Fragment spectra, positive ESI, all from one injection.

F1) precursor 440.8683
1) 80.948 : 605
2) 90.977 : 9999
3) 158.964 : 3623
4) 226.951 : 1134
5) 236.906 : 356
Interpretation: Reads as inorganic or metal-containing ion. (p = 0.80). Eluted at 6.3 min.

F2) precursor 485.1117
1) 58.053 : 73
2) 64.978 : 198
3) 80.948 : 139
4) 90.977 : 303
5) 223.064 : 99 C12H9FN2Na+
6) 224.063 : 97
7) 225.060 : 431
8) 226.063 : 93
9) 227.040 : 245 C11H6F2N2Na+
10) 299.062 : 96
11) 301.058 : 329
12) 302.060 : 109
13) 303.056 : 119
14) 356.849 : 102
15) 411.369 : 110
16) 448.370 : 133
17) 454.423 : 118
18) 485.112 : 9999 C23H21F3N2NaO3S+ precursor
Interpretation: Ion formula probably C23H21F3N2NaO3S+. This ion alone may not settle the call. (p = 0.83). Eluted at 6.3 min.

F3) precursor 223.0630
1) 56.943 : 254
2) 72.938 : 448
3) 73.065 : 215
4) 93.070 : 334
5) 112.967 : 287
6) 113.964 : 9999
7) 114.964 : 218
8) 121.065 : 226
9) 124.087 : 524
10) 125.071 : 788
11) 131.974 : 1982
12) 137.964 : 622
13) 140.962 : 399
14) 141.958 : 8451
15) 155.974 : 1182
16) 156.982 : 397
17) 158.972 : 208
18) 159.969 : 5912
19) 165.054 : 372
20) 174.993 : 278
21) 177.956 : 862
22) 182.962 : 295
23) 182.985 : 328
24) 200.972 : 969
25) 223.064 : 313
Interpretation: Reads as inorganic or metal-containing ion. (p = 0.80). Eluted at 6.3 min.

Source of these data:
Mass spectrometer: Q Exactive
Run type: pooled QC
Title: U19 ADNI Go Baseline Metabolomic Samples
Keywords: plasma
